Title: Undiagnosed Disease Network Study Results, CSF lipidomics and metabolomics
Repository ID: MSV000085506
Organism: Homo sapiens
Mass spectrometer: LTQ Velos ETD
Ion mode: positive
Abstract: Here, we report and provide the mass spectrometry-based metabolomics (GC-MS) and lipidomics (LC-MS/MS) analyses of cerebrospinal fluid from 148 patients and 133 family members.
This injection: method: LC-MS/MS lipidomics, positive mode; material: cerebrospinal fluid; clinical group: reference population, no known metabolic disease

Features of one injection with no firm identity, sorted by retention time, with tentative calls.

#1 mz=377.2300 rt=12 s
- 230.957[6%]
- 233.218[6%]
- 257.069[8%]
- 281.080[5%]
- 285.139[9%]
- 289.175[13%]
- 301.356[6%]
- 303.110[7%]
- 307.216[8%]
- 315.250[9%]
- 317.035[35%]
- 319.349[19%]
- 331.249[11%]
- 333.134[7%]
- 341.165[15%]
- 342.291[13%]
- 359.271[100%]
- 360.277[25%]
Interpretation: Tentative composition C20H34NaO5+. This scan alone may not settle the call. Much of the strong signal is not assigned to this ion.

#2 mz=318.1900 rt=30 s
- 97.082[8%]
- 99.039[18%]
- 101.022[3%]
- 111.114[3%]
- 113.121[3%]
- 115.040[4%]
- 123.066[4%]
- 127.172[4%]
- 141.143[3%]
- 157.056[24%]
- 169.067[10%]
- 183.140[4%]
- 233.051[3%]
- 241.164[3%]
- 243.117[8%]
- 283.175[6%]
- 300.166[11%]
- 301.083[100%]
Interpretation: The ion is C15H28NO6+. This scan alone may not settle the call. Much of the strong signal is not assigned to this ion.

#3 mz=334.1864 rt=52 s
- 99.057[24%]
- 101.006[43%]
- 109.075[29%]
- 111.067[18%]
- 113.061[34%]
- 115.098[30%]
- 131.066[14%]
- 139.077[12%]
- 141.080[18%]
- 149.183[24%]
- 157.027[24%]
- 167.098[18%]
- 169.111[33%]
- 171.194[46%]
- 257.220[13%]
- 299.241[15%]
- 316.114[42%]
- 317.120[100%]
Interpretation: Fragments with one fitting formula: 115.098 C4H11N4+, 113.061 C6H9O2+. Formula: undetermined. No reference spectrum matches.

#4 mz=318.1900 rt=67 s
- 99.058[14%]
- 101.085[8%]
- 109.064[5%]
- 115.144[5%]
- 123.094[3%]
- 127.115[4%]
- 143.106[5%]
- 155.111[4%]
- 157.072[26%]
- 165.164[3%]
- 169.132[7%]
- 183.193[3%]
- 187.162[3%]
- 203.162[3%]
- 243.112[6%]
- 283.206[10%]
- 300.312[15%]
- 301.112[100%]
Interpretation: The ion is C15H28NO6+. This scan alone may not settle the call. Much of the strong signal is not assigned to this ion.

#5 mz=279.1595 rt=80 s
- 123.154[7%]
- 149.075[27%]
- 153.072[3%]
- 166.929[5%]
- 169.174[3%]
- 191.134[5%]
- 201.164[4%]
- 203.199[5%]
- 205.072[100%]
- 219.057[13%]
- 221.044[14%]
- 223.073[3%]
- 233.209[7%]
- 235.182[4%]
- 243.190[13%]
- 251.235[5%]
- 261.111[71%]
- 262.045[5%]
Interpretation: The ion is C16H23O4+. This scan alone may not settle the call. Much of the strong signal is not assigned to this ion.

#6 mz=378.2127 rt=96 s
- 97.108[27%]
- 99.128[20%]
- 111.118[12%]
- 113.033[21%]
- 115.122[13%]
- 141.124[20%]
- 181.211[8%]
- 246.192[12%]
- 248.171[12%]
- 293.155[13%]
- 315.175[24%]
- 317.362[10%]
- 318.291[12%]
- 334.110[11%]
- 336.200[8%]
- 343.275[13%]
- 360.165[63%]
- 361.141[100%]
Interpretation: Tentative composition C17H32NO8+. This scan alone may not settle the call. Much of the strong signal is not assigned to this ion.

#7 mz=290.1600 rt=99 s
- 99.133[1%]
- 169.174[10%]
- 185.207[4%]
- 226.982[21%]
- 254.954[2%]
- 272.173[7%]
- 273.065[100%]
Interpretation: The ion is C13H24NO6+. This scan alone may not settle the call. Much of the strong signal is not assigned to this ion.

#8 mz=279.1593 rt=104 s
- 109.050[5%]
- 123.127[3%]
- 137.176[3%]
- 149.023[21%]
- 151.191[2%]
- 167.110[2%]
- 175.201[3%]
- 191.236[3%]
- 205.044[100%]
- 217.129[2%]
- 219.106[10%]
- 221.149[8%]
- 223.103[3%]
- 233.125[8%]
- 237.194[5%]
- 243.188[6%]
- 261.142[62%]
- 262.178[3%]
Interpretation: The ion is C16H23O4+. This scan alone may not settle the call. Much of the strong signal is not assigned to this ion.

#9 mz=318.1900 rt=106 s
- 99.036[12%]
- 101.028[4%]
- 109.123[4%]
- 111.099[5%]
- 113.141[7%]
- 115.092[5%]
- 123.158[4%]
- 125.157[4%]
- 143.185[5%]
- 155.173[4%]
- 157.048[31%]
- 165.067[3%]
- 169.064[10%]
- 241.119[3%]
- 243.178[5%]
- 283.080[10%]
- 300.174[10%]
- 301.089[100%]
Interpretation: The ion is C15H28NO6+. This scan alone may not settle the call. Much of the strong signal is not assigned to this ion.

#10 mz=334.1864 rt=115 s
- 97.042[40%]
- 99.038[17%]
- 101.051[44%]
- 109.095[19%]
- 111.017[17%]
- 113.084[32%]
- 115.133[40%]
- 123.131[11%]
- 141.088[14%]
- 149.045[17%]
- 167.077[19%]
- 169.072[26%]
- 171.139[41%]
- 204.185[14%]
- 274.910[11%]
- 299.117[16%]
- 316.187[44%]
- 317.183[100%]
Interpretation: Tentative composition C15H28NO7+. This scan alone may not settle the call.

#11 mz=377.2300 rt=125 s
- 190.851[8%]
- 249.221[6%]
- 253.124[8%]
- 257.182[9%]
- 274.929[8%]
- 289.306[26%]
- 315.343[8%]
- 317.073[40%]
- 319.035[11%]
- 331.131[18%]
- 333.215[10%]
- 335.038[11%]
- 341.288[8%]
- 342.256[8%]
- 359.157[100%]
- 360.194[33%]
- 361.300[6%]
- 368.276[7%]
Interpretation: Tentative composition C20H34NaO5+. This scan alone may not settle the call. Much of the strong signal is not assigned to this ion.

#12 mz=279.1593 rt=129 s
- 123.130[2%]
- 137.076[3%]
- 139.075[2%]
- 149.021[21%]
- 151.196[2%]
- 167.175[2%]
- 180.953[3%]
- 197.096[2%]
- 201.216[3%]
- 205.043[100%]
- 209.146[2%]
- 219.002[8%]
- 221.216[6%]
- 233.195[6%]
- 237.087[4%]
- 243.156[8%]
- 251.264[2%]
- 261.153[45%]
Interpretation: Tentative composition C16H23O4+. Much of the strong signal is not assigned to this ion.

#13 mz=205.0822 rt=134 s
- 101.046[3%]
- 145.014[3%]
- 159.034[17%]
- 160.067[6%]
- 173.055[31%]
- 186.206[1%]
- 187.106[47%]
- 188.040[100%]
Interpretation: The ion is C7H13N2O5+. This scan alone may not settle the call. Much of the strong signal is not assigned to this ion.

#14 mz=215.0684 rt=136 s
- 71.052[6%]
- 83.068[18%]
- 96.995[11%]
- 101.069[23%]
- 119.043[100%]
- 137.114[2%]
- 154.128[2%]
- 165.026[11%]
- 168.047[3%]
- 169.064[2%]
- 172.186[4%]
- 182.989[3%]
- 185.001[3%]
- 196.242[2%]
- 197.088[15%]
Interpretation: Tentative composition C11H12NaO3+. This scan alone may not settle the call. Much of the strong signal is not assigned to this ion.

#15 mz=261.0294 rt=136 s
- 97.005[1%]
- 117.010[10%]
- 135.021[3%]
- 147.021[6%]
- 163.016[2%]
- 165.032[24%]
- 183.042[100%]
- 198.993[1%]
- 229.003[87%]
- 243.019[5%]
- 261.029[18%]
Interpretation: Reads as metal adduct ion. Confidence 0.72.

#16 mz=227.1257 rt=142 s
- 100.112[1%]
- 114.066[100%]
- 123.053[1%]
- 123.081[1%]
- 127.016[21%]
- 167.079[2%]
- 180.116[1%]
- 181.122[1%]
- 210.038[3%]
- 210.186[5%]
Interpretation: Possibly a dimer of the ion at 114.066. Fragments with one fitting formula: 114.066 C4H8N3O+. Candidate ion formulas, none certain: C8H15N6O2+ (48% of fragment height). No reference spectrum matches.

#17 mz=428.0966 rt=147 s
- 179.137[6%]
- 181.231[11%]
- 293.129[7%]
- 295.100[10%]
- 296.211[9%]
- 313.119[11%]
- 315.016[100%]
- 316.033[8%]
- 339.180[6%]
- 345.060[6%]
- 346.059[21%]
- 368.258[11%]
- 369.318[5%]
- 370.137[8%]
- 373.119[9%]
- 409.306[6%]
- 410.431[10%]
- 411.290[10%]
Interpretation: Tentative composition C21H23BrN3O2+. This scan alone may not settle the call.

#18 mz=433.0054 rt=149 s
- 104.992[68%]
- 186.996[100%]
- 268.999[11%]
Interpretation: Likely salt cluster ion: C10H15O10Na6+. Confidence 0.87.

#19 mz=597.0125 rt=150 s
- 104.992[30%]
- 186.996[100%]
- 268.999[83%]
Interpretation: Likely salt cluster ion: C14H21O14Na8+. Confidence 0.94.

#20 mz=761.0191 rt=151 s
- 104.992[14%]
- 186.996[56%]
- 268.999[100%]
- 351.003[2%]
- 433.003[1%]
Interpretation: Likely salt cluster ion: C18H27O18Na10+. Confidence 0.85.

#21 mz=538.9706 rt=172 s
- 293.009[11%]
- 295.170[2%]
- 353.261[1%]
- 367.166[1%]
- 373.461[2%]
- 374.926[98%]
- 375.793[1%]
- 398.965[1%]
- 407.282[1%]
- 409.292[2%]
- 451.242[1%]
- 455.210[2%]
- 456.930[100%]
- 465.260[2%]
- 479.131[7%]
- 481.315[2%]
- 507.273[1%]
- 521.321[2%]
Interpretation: Reads as inorganic or metal-containing ion. This scan alone may not settle the call. Confidence 0.78.

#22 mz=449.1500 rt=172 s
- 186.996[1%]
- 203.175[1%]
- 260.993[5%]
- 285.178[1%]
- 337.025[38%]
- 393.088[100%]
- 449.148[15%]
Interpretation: Neutral losses: C4H8 to 393.088. Candidate ion formulas, none certain: C20H25N4O6S+ (95% of fragment height). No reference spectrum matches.

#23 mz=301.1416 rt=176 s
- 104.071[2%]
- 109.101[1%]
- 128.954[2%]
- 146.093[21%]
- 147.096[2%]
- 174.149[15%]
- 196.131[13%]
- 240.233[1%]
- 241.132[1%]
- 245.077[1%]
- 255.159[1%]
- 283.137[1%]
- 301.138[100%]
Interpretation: Fragments with one fitting formula: 174.149 C9H20NO2+, 109.101 C8H13+, 104.071 C4H10NO2+. Formula: undetermined. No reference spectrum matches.

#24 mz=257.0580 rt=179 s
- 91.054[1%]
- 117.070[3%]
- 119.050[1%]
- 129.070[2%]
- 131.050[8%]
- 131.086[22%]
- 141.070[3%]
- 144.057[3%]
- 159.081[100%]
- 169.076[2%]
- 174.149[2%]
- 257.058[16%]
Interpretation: Neutral losses: H3PO4 to 159.081. Candidate ion formulas, none certain: C11H14O5P+ (91% of fragment height); C12H14ClO4+ (91% of fragment height). Top candidate: [M+H]+ of C11H13O5P. Under C11H14O5P+: main product ions: 159.081 C11H11O+, 131.086 C10H11+, 131.050 C9H7O+. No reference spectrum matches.

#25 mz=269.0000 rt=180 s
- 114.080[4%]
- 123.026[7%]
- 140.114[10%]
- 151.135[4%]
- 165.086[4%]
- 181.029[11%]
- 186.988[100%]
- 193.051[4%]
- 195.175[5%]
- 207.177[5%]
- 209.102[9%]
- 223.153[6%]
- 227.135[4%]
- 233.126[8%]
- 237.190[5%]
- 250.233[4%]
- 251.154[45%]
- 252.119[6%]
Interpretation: Likely salt cluster ion: C6H9O6Na4+. This scan alone may not settle the call. Confidence 0.82.
